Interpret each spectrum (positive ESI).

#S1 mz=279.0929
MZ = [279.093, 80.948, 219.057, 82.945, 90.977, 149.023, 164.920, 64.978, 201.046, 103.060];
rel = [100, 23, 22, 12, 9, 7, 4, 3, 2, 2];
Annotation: Composition C18H16OP+; not identified further. This scan alone may not settle the call. Observed at 189 s.

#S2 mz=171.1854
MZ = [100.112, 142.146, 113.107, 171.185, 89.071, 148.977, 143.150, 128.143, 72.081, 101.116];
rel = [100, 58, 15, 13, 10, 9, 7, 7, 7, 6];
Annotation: Likely formula C10H22N2 ([M+H]+, ion C10H23N2+). Observed at 184 s.
Structure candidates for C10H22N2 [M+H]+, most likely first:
  N,N,N',N'-tetraethylethene-1,2-diamine, CCN(C=CN(CC)CC)CC (0.17)
  not listed (0.83)

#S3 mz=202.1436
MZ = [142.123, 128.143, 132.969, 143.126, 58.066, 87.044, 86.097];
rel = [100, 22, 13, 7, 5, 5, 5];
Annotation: Likely formula C10H19NO3 ([M+H]+, ion C10H20NO3+). Observed at 184 s.

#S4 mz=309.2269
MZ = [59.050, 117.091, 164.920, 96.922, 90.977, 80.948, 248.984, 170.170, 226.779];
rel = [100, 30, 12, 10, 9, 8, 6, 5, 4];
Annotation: [M+H]+ of C15H32O6; best candidate, uncertain: PPG (5), CC(O)COC(C)COC(C)COC(C)COC(C)CO. This scan alone may not settle the call. Observed at 185 s.
Structure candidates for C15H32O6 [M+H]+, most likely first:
  PPG (5), CC(O)COC(C)COC(C)COC(C)COC(C)CO (0.53)
  CC(O)COC(C)COCC(C)OCC(C)OCC(C)O (0.06)
  not listed (0.41)

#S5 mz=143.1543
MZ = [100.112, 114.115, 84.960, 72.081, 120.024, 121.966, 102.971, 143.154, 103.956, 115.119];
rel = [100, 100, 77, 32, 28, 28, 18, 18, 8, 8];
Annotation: Fragment formulas: 100.112 C6H14N+, 72.081 C4H10N+. Likely formula C8H18N2 ([M+H]+, ion C8H19N2+). Observed at 186 s.

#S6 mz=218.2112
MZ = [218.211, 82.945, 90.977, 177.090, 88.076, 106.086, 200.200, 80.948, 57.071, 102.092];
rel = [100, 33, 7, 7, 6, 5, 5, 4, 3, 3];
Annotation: Main product ions: 200.200 C12H26NO+, 57.071 C4H9+. Composition C12H28NO2+; not identified further. Observed at 186 s.

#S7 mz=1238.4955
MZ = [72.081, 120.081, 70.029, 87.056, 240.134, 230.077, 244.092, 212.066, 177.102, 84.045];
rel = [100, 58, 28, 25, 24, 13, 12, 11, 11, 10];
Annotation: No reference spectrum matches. No formula scored well. Small ions: 120.081 C8H10N+, 87.056 C3H7N2O+, 84.045 C4H6NO+. Possible markers: 120.081 (phenylalanine immonium). Observed at 188 s.

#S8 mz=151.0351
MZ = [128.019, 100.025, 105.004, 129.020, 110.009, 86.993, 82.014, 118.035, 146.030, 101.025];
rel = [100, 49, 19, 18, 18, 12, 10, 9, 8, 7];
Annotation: Probably not a sample metabolite as such: magnesium adduct ion, MgC5H7N2O2+. Observed at 185 s.

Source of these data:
Sample origin: Homo sapiens
Instrument: Q Exactive
Material: blood plasma
Dataset: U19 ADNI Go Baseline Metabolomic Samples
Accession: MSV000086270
